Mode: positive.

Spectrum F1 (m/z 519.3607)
strong (>30%): 120.079 326.286 [C20H40NS+] 327.291 519.364 [C30H51N2O3S+ (precursor)]
medium (5-30%): 184.070 268.296 292.306 309.254 [C18H33N2O2+] 363.177 416.348
ID: Ion C30H51N2O3S+, likely [M+H]+ of C30H50N2O3S; structure open. Likely class: Carboxylic acids and derivatives. This scan alone may not settle the call. It comes off at 610 s.
Structure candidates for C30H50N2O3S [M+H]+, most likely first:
  CCCCCCCCC=CCCCCCCCCNC(CS)C(=O)NC(Cc1ccccc1)C(=O)O (in silico): 17%
  none of these: 83%

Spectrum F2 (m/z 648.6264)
strong (>30%): 264.269 [C18H34N+]
medium (5-30%): 123.041 128.150 184.068 266.281 284.296 285.308 418.370 489.434 630.607
ID: Ion C42H82NO3+, likely [M+H]+ of C42H81NO3; structure open. It comes off at 595 s.

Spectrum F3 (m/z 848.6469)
strong (>30%): 184.073
medium (5-30%): 250.252 [C17H32N+] 506.492 [C33H64NO2+] 507.501 830.597 846.635 848.651 [C50H91NO7P+ (precursor)]
weak (<5%): 185.077 264.268 268.260
ID: Tentatively the lipid PC O-42:6 (C50H90NO7P, [M+H]+). This scan alone may not settle the call. It comes off at 607 s.

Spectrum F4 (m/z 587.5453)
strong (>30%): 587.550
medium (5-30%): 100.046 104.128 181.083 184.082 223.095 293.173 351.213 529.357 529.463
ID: Best ion formula, uncertain: C36H72N2NaO2+. This ion alone may not settle the call. It comes off at 621 s.

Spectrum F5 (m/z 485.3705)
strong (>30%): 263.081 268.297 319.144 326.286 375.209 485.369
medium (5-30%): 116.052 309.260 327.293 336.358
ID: No confident match or formula. It comes off at 604 s.

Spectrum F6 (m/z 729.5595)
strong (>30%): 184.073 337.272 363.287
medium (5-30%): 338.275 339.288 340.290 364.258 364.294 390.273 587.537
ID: Composition C41H79NO7P+; not identified further. Likely class: Glycerophospholipids. What was isolated is the M+1 isotope of that ion. It comes off at 601 s.

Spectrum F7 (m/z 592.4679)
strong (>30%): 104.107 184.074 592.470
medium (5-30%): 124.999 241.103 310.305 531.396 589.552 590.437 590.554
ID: Likely the lipid LPC O-24:1 (C32H66NO6P, [M+H]+). It comes off at 624 s.

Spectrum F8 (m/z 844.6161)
strong (>30%): 184.072 250.253 [C17H32N+] 506.491
medium (5-30%): 146.981 [C2H5NaO4P+] 264.268 [C18H34N+] 488.483 [C33H62NO+] 507.498 785.550 830.595 844.617 [C48H88NNaO7P+ (precursor)]
ID: Best ion formula, uncertain: C48H88NNaO7P+. Likely class: Glycerophospholipids. It comes off at 611 s.

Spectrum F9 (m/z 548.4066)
strong (>30%): 376.392 [C26H50N+]
medium (5-30%): 277.182 277.218 282.283 293.172 377.390 394.400 395.399 474.359 530.406
ID: Likely the lipid LPE O-24:2 (C29H58NO6P, [M+H]+). This scan alone may not settle the call. It comes off at 592 s.

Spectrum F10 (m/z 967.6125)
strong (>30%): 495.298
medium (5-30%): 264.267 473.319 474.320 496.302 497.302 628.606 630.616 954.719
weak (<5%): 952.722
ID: Ion C58H90NaO6P2+, likely [2M+Na]+ of C29H45O3P; structure open. Likely class: Benzene and substituted derivatives. This ion alone may not settle the call. It comes off at 589 s.

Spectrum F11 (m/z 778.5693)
strong (>30%): 184.073
medium (5-30%): 146.982 185.075 361.269 385.272 [C25H37O3+] 387.287 [C25H39O3+] 389.305 [C25H41O3+] 577.516 [C37H69O4+] 599.498 723.493
ID: Ion C45H81NO7P+, likely [M+H]+ of C45H80NO7P; structure open. It comes off at 602 s.

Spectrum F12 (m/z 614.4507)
strong (>30%): 555.376 [C29H57NaO6P+ (C3H9N lost)]
medium (5-30%): 104.106 [C5H14NO+] 187.026 228.025 311.172 413.265 556.380 557.373 611.398 614.449 [C32H66NNaO6P+ (precursor)]
ID: Likely the lipid LPC O-24:1 (C32H66NO6P, [M+Na]+). It comes off at 594 s.

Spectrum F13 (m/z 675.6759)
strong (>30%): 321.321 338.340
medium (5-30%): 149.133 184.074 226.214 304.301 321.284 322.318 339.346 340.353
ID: Best ion formula, uncertain: C44H87N2O2+. This scan alone may not settle the call. Some main peaks are unassigned, so the spectrum may be mixed. It comes off at 595 s.

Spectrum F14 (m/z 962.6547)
strong (>30%): 473.316 474.320
medium (5-30%): 417.256 495.305 [C38H39+]
weak (<5%): 184.073 361.193 474.410 475.324 476.342 620.590
ID: Ion C58H94NO6P2+, likely [2M+NH4]+ of C29H45O3P; structure open. Likely class: Benzene and substituted derivatives. This ion alone may not settle the call. It comes off at 589 s.

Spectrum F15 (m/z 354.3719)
strong (>30%): 284.294 [C18H38NO+ (C5H10 lost)] 285.296 354.374 [C23H48NO+ (precursor)]
medium (5-30%): 102.091 [C5H12NO+] 116.107 [C6H14NO+] 215.223 266.297
weak (<5%): 110.104 153.139 186.087
ID: Ion C23H48NO+, likely [M+H]+ of C23H47NO; structure open. It comes off at 615 s.
Structure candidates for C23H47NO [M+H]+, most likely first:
  amylamine-C18:0, CCCCCCCCCCCCCCCCCC(=O)NCCCCC: 23%
  N-(3-methylbutyl)octadecanamide, CCCCCCCCCCCCCCCCCC(=O)NCCC(C)C: 13%
  CCCCCCCCCCCCCCCCCC(=O)NCC(C)CC (in silico): 9%
  none of these: 55%

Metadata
Sample origin: Homo sapiens
Mass spectrometer: maXis
Preparation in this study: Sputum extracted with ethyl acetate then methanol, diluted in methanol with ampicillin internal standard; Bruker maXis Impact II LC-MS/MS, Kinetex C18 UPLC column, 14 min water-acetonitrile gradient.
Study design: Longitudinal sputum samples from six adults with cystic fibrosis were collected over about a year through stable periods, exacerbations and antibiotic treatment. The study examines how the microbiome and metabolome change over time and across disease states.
Sample metadata: method: Bruker maXis Impact II, C18 reversed-phase LC-MS/MS; clinical group: cystic fibrosis; extract: ethyl acetate and methanol; material: sputum
Data set: Longitudinal CF Sputum Samples
MassIVE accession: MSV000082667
